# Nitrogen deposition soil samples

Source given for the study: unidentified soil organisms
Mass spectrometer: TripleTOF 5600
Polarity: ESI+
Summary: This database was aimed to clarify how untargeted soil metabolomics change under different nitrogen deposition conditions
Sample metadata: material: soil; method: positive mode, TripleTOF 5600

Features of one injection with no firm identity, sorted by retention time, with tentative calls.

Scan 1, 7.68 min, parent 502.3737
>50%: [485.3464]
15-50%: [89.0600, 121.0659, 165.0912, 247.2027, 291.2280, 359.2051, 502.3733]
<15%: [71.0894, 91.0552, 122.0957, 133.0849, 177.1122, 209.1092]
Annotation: Likely formula C27H48O7 ([M+NH4]+, ion C27H52NO7+).
Candidates for C27H48O7 [M+NH4]+, with the chance of each: CCCCCCC(C)(C)c1ccc(OCCOCCOCCOCCOCCOCCO)cc1, p=13% | CCCCCCCCCc1ccc(OCCOCCOCCOCCOCCOCCO)cc1, p=12% | other, p=75%
Fragment ions: 91.0552 C7H7+ | 121.0659 C8H9O+ | 165.0912 C10H13O2+ | 359.2051 C18H31O7+ | 485.3464 C27H49O7+ (loss of NH3) | 502.3733 C27H52NO7+ (precursor)

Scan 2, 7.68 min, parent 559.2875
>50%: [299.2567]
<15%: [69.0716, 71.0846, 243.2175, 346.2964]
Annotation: Probably LPI 15:0, C24H47O12P, as [M+H]+.
Fragment ions: 299.2567 C18H35O3+

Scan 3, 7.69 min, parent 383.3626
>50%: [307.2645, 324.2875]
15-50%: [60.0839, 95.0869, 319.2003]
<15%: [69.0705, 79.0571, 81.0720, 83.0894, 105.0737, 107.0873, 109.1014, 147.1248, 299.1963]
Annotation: Fragments with one fitting formula: 147.1248 C5H15N4O+, 109.1014 C8H13+, 95.0869 C7H11+, 69.0705 C5H9+.

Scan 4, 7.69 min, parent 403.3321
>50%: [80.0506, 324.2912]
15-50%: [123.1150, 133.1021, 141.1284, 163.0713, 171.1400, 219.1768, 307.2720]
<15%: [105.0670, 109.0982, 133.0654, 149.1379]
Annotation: Best ion formula, uncertain: C25H43N2O2+.
Fragment ions: 80.0506 C5H6N+ | 105.0670 C3H9N2O2+ | 133.0654 C9H9O+ | 133.1021 C10H13+ | 141.1284 C9H17O+ | 324.2912 C20H38NO2+ (loss of C5H5N)

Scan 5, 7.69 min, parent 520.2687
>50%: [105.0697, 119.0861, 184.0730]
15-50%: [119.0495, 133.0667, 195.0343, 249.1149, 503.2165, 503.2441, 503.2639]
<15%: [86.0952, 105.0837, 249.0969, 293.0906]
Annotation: Precursor loses NH3 to 503.2441. Fragments with one fitting formula: 119.0861 C9H11+, 105.0697 C8H9+.

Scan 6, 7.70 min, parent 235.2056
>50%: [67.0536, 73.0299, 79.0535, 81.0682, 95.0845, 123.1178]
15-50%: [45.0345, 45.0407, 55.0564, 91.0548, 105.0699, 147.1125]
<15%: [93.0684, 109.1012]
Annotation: Best ion formula, uncertain: C16H27O+.
Fragment ions: 45.0345 C2H5O+ | 67.0536 C5H7+ | 79.0535 C6H7+ | 91.0548 C7H7+ | 95.0845 C7H11+ | 105.0699 C8H9+ | 109.1012 C8H13+ | 123.1178 C9H15+

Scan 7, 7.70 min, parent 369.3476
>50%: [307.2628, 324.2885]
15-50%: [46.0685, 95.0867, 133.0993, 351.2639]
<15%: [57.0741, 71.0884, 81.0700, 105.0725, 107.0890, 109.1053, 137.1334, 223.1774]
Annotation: Best ion formula, uncertain: C22H45N2O2+. A better scan would help confirm this. Much of the strong signal is not assigned to this ion.

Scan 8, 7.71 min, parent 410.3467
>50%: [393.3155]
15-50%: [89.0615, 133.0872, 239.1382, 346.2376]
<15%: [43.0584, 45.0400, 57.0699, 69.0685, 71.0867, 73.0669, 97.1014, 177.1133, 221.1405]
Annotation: Composition C21H48NO6+; not identified further. A better scan would help confirm this.
